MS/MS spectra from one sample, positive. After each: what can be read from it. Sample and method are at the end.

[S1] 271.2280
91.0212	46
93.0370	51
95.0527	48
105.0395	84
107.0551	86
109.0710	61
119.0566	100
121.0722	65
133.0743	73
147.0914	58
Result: No confident formula. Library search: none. RT = 413 s

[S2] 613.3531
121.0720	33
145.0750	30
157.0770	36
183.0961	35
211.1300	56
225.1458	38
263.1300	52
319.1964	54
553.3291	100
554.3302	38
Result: No confident formula. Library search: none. RT = 422 s

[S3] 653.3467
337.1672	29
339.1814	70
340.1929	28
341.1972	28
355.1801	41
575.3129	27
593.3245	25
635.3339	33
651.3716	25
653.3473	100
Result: Losses from the precursor: H2O to 635.3339, C2H4O2 to 593.3245. No confident formula. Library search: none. RT = 422 s

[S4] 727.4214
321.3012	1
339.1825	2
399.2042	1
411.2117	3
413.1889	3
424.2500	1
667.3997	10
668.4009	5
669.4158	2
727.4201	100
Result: Losses from the precursor: C2H4O2 to 667.3997. No confident formula. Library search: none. RT = 423 s

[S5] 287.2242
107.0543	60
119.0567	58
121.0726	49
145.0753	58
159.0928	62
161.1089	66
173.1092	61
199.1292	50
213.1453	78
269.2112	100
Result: No confident formula. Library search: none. RT = 426 s

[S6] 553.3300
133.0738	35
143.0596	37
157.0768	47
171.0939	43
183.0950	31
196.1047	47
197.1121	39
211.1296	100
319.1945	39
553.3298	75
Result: No confident formula. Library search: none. RT = 434 s

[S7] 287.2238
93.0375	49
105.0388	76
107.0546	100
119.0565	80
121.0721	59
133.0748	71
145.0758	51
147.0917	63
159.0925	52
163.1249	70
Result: Fragments with one fitting formula: 147.0917 C9H11N2+, 145.0758 C9H9N2+. No confident formula. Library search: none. RT = 437 s

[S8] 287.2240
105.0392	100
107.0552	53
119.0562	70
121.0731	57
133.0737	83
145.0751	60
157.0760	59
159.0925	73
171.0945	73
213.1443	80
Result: Fragments with one fitting formula: 157.0760 C10H9N2+. No confident formula. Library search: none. RT = 438 s

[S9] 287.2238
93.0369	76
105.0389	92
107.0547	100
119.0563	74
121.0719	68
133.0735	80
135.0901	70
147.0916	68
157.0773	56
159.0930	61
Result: Fragments with one fitting formula: 147.0916 C9H11N2+. No confident formula. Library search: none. RT = 439 s

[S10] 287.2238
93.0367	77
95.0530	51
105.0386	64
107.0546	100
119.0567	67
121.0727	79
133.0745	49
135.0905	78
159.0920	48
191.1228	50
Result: Fragments with one fitting formula: 159.0920 C10H11N2+. Possible markers: 159.0920 (tryptophan immonium). No confident formula. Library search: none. RT = 441 s

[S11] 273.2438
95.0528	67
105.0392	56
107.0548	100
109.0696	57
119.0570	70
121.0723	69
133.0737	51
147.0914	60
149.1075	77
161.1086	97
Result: No confident formula. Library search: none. RT = 443 s

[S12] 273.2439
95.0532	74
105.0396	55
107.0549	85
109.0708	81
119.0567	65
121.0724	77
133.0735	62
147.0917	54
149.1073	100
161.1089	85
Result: No confident formula. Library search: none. RT = 445 s

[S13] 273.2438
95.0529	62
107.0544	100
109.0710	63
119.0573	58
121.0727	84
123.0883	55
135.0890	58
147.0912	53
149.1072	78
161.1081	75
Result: No confident formula. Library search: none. RT = 446 s

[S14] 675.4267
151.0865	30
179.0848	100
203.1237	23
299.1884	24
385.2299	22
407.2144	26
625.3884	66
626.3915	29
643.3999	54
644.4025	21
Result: Losses from the precursor: CH4O to 643.3999. Fragments with one fitting formula: 151.0865 C8H11N2O+. No confident formula. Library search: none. RT = 449 s

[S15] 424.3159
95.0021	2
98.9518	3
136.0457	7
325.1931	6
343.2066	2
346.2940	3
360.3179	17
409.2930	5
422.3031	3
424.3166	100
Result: No confident formula. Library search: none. RT = 449 s

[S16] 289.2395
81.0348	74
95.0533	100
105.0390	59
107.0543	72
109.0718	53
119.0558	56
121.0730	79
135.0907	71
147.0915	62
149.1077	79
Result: Fragments with one fitting formula: 149.1077 C9H13N2+, 147.0915 C9H11N2+. No confident formula. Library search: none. RT = 454 s

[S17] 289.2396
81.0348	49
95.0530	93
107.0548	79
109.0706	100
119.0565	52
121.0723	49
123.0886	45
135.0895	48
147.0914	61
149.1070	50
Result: Fragments with one fitting formula: 149.1070 C9H13N2+, 147.0914 C9H11N2+. No confident formula. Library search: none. RT = 457 s

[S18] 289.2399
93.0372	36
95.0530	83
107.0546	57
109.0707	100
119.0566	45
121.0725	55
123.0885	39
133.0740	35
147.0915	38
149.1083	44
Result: Fragments with one fitting formula: 147.0915 C9H11N2+. No confident formula. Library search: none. RT = 459 s

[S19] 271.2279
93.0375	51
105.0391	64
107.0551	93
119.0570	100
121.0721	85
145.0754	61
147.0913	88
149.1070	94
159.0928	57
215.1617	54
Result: No confident formula. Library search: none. RT = 459 s

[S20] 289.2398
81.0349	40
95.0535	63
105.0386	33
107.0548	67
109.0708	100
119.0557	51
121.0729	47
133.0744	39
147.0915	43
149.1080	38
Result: Fragments with one fitting formula: 147.0915 C9H11N2+. No confident formula. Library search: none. RT = 460 s

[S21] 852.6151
113.1036	6
155.1546	6
184.0521	35
309.3044	6
428.3114	6
665.5845	11
666.5898	6
667.6033	100	C45H79O3+
668.6060	50
669.6135	16
Result: Best ion formula, uncertain: C48H87NO9P+. Estimated probability 0.52. RT = 465 s

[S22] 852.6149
85.0661	8
99.0848	5
113.1026	4
184.0515	29
428.3083	9
665.5853	10
666.5898	6
667.6041	100	C45H79O3+
668.6071	47
669.6128	10
Result: Best ion formula, uncertain: C48H87NO9P+. Estimated probability 0.52. RT = 466 s

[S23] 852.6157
127.1196	7
141.1364	5
184.0526	26
425.2974	7
428.3130	7	C20H47NO6P+
665.5865	15
667.6033	100	C45H79O3+
668.6043	57
669.6089	15
849.5995	9
Result: Best ion formula, uncertain: C48H87NO9P+. Estimated probability 0.52. RT = 471 s

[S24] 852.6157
85.0674	6
113.1031	6
184.0516	25
428.3091	7
665.5884	13	C45H77O3+
666.5873	6
667.6028	100	C45H79O3+
668.6064	62
669.6099	16
849.5966	7
Result: Best ion formula, uncertain: C48H87NO9P+. Estimated probability 0.52. RT = 472 s

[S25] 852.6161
85.0670	6
113.1020	6
127.1200	6
184.0507	31
428.3095	11
665.5831	8	C38H82O6P+
666.5888	7
667.6038	100	C45H79O3+
668.6080	57	C41H83NO3P+
669.6118	7
Result: Best ion formula, uncertain: C48H87NO9P+. Estimated probability 0.52. RT = 474 s

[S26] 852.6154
71.0483	7	C4H7O+
85.0669	9
184.0519	34
428.3103	10
541.3722	7
665.5801	11
667.6031	100	C45H79O3+
668.6067	65
669.6100	13
849.5929	7
Result: Best ion formula, uncertain: C48H87NO9P+. Estimated probability 0.52. RT = 477 s

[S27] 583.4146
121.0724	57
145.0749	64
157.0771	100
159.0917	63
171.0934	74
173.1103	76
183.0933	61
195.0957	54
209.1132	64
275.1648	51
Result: Fragments with one fitting formula: 159.0917 C10H11N2+. Possible markers: 159.0917 (tryptophan immonium). No confident formula. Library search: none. RT = 489 s

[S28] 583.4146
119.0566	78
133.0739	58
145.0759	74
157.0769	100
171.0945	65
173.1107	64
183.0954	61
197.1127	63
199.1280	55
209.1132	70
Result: Fragments with one fitting formula: 145.0759 C9H9N2+. No confident formula. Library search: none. RT = 493 s

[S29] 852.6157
85.0666	6
141.1391	8
184.0519	25
428.3087	10
665.5934	11
666.5934	6	C41H81NO3P+
667.6011	100	C45H79O3+
668.6086	46	C41H83NO3P+
669.6069	13
849.5143	4
Result: Best ion formula, uncertain: C48H87NO9P+. Estimated probability 0.52. RT = 508 s

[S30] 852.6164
85.0664	9
184.0522	32
253.2735	6
415.3116	5
428.3112	9
665.5874	16	C45H77O3+
666.5907	6
667.6030	100	C45H79O3+
668.6076	58
669.6144	13
Result: Best ion formula, uncertain: C48H87NO9P+. Estimated probability 0.52. RT = 510 s

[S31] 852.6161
141.1374	4
155.1559	5
184.0517	21
415.3123	7
428.3092	7
665.5864	17
666.5962	8	C41H81NO3P+
667.6031	100	C45H79O3+
668.6073	51
669.6086	13
Result: Best ion formula, uncertain: C48H87NO9P+. Estimated probability 0.52. RT = 511 s

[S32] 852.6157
85.0676	13
99.0849	7
141.1381	7
184.0517	31
428.3073	9
665.5864	13
666.5876	9
667.6041	100	C45H79O3+
668.6061	49
669.6112	12
Result: Best ion formula, uncertain: C48H87NO9P+. Estimated probability 0.52. RT = 514 s

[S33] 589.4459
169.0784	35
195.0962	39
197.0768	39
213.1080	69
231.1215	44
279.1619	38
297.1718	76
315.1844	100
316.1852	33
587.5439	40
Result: No confident formula. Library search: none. RT = 520 s

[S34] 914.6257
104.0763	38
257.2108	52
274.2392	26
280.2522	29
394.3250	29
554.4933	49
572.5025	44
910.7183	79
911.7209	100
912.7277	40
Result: No confident formula. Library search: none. RT = 526 s

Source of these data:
Organism: Sarcophyton glaucum
Mass spectrometer: maXis
Preparation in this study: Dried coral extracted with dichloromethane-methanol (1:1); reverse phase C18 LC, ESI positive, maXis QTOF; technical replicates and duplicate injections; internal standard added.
This injection: extract: dichloromethane-methanol (1:1); setting: West Channel; strain: S. glaucum clade F; method: C18 reverse phase, ESI positive, maXis; latitude and longitude as deposited: 7.54 N, 134.47 E; material: soft coral crude extract
Title: Sarcophyton coral samples from Palau
Keywords: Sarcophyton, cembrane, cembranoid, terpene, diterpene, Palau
